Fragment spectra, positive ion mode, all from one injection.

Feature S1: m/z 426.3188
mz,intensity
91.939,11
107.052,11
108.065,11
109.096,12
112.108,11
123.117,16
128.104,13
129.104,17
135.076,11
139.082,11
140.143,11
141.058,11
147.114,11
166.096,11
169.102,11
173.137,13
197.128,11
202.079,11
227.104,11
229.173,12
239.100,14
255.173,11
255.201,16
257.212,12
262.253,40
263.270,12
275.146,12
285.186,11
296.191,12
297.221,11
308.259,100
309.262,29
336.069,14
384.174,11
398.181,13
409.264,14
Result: By mass alone: 169.102 C13H13+, 140.143 C9H18N+, 123.117 C9H15+, 108.065 C3H10NO3+. No formula scored well. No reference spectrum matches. Retention time: 453 s.

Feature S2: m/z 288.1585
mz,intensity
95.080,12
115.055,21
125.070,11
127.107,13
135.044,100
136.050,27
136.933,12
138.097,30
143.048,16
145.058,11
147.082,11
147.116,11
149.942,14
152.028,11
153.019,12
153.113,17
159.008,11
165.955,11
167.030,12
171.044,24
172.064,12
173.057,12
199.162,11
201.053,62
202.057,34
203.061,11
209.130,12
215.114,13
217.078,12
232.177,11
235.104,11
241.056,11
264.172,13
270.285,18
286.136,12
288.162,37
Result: Ion formula C17H22NO3+; adduct and structure open. Some main peaks are unassigned, so the spectrum may be mixed. Retention time: 453 s.

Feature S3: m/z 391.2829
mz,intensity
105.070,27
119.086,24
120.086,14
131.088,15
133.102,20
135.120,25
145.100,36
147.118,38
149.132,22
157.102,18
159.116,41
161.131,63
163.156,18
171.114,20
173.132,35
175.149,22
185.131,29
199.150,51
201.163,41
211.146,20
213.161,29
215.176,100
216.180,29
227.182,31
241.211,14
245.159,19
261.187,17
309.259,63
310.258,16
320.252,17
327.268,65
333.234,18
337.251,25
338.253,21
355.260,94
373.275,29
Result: Ion formula C24H39O4+; adduct and structure open. Retention time: 454 s.

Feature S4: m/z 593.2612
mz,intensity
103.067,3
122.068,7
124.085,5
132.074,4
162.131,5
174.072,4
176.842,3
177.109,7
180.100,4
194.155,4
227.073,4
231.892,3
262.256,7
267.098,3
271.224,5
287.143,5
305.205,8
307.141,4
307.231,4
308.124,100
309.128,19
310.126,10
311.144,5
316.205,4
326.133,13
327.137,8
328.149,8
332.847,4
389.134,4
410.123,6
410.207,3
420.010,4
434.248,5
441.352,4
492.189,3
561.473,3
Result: Ion formula C34H38N2NaO6+; adduct and structure open. A better scan would help confirm this. Retention time: 459 s.
Peak assignments: 194.155 C12H20NO+ | 287.143 C21H19O+ | 305.205 C14H29N2O5+ | 311.144 C23H19O+

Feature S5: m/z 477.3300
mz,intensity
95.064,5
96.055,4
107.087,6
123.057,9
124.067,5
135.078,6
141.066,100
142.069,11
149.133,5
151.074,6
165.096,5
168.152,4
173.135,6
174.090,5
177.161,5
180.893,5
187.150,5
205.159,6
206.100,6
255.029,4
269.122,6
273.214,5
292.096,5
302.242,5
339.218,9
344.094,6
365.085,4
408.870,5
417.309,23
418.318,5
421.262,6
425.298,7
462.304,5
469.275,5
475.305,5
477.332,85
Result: Best ion formula, uncertain: C27H45N2O5+. A better scan would help confirm this. Retention time: 462 s.
Peak assignments: 123.057 C6H7N2O+ | 141.066 C6H9N2O2+ | 149.133 C11H17+ | 174.090 C11H12NO+ | 177.161 C8H21N2O2+ | 187.150 C14H19+ | 205.159 C14H21O+ | 339.218 C19H31O5+ | 417.309 C25H41N2O3+ | 425.298 C23H41N2O5+ | 477.332 precursor

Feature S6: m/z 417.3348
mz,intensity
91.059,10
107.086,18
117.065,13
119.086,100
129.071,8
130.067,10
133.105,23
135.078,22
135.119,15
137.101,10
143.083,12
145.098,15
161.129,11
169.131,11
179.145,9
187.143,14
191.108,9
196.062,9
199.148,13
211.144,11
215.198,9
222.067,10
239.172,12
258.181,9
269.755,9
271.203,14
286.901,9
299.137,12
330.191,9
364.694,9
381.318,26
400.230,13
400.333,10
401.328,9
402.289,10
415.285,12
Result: Best ion formula, uncertain: C27H45O3+. Some main peaks are unassigned, so the spectrum may be mixed. Retention time: 462 s.

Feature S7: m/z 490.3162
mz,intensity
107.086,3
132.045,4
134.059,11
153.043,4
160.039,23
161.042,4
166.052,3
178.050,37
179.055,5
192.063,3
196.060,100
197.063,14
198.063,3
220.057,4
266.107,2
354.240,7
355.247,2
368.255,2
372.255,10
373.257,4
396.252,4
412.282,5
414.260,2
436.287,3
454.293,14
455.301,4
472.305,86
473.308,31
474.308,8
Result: Precursor loses H2O to 472.305, 2 H2O to 454.293. Candidate ion formulas, none certain: C26H45NNaO6+, score 0.33. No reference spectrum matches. Retention time: 468 s.

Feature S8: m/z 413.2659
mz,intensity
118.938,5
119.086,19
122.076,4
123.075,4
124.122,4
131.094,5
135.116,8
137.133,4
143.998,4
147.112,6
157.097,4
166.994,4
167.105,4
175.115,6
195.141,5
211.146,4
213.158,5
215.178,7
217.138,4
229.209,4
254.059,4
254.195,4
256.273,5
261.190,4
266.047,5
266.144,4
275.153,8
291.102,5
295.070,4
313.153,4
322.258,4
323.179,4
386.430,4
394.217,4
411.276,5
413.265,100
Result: Best ion formula, uncertain: C24H38NaO4+. A better scan would help confirm this. Retention time: 473 s.

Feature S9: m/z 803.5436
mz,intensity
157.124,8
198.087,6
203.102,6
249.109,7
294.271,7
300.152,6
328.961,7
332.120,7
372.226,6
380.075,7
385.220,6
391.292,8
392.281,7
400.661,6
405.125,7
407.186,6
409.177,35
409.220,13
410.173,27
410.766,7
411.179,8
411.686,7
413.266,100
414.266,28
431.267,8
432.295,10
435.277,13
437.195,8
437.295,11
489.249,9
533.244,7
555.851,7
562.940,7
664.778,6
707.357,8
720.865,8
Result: Best ion formula, uncertain: C48H76NaO8+. Retention time: 474 s.
Peak assignments: 249.109 C12H18NaO4+ | 431.267 C22H39O8+ | 435.277 C25H39O6+

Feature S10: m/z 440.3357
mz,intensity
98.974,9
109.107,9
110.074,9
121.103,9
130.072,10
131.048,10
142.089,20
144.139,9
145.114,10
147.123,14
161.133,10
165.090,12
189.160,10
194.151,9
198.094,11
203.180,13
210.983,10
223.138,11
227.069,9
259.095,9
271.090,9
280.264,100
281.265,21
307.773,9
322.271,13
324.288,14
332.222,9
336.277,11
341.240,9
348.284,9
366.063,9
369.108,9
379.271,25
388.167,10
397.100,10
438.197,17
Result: By mass alone: 161.133 C12H17+, 147.123 C5H15N4O+. No formula scored well. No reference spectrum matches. Retention time: 477 s.

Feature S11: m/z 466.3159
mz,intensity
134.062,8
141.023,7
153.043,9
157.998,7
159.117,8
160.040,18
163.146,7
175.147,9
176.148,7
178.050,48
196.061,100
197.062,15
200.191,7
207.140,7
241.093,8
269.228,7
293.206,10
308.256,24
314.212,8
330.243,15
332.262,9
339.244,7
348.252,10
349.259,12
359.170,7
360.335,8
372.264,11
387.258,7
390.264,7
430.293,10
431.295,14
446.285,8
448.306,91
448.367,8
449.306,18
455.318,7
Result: C26H44NO6+; most likely C26H43NO6 as [M+H]+. No structure assigned. Retention time: 480 s.
Peak assignments: 159.117 C12H15+ | 160.040 C9H6NO2+ | 175.147 C13H19+ | 178.050 C9H8NO3+ | 196.061 C9H10NO4+ | 269.228 C20H29+ | 330.243 C21H32NO2+ | 348.252 C21H34NO3+ | 349.259 C18H37O6+ | 390.264 C23H36NO4+ | 430.293 C26H40NO4+ | 448.306 C26H42NO5+

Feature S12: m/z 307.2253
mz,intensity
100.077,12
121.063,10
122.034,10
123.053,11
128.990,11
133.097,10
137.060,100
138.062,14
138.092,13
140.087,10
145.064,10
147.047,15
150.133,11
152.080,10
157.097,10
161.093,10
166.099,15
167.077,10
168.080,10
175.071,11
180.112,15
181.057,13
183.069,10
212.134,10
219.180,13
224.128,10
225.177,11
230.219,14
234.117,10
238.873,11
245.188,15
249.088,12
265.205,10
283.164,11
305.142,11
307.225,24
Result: Best ion formula, uncertain: C17H32NaO3+. This ion alone may not settle the call. Some main peaks are unassigned, so the spectrum may be mixed. Retention time: 481 s.

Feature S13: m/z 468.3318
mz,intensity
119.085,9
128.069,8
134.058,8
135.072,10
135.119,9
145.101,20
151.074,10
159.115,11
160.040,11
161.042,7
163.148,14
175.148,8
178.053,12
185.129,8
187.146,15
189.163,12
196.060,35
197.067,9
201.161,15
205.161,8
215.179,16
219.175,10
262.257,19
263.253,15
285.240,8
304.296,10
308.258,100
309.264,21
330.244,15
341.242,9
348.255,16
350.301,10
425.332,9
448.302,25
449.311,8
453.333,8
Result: Best ion formula, uncertain: C26H46NO6+. Retention time: 487 s.
Peak assignments: 119.085 C9H11+ | 145.101 C11H13+ | 160.040 C9H6NO2+ | 163.148 C12H19+ | 175.148 C13H19+ | 189.163 C14H21+ | 196.060 C9H10NO4+ | 215.179 C16H23+ | 219.175 C15H23O+ | 308.258 C19H34NO2+ | 348.255 C21H34NO3+

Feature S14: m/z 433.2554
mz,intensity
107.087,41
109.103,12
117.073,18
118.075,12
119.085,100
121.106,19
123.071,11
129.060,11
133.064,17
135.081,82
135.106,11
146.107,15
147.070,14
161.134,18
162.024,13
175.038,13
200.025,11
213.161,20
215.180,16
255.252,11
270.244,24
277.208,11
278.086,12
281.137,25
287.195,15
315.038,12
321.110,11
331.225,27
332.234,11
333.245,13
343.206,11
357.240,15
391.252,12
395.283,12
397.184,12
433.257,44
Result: Best ion formula, uncertain: C23H38NaO6+. A better scan would help confirm this. Retention time: 493 s.
Peak assignments: 107.087 C8H11+ | 119.085 C9H11+ | 133.064 C9H9O+ | 135.081 C9H11O+ | 215.180 C16H23+ | 433.257 precursor

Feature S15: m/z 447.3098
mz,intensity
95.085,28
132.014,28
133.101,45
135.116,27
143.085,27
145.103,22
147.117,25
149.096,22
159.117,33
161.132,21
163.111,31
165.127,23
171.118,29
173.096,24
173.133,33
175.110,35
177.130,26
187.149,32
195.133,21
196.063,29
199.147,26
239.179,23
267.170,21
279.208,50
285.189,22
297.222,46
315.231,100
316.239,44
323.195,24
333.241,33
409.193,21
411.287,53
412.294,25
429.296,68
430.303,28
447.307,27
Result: C27H43O5+; most likely C27H42O5 as [M+H]+. No structure assigned. Class: Prenol lipids. Retention time: 496 s.
Chance of each structure for C27H42O5 [M+H]+: CC1CCC2(OC1)OC1CC3C4CCC5CC(O)C(O)CC5(C)C4CC(=O)C3(C)C1C2C, p=25% | CC1CCC2(OC1)OC1CC3C4CCC5CC(O)CCC5(C)C4CC(=O)C3(C)C1(O)C2C, p=12% | CC1CCC2(OC1)OC1(O)CC3C4CCC5CC(O)CCC5(C)C4CC(=O)C3(C)C1C2C, p=4% | none of these, p=59%
Peak assignments: 95.085 C7H11+ | 133.101 C10H13+ | 135.116 C10H15+ | 143.085 C11H11+ | 147.117 C11H15+ | 149.096 C10H13O+ | 159.117 C12H15+ | 161.132 C12H17+ | 163.111 C11H15O+ | 165.127 C11H17O+ | 171.118 C13H15+ | 173.096 C12H13O+ | 173.133 C13H17+ | 187.149 C14H19+ | 199.147 C15H19+ | 239.179 C18H23+ | 297.222 C21H29O+ | 315.231 C21H31O2+ | 333.241 C21H33O3+ | 411.287 C27H39O3+ | 447.307 precursor

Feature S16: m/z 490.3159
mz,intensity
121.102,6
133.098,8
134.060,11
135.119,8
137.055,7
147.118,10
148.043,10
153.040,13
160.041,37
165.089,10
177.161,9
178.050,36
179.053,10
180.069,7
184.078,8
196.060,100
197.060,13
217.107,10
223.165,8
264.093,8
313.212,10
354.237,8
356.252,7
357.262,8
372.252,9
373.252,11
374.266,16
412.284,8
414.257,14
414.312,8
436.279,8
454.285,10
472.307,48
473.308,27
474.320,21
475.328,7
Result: Precursor loses H2O to 472.307. By mass alone: 147.118 C11H15+, 121.102 C9H13+. No formula scored well. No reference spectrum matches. Retention time: 499 s.

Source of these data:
Sample origin: Homo sapiens
Instrument: maXis
Study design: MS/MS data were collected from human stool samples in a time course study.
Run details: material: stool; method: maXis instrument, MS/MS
Project: Human Stool Study from Human Stool
Tags: Human, Time Course, Stool
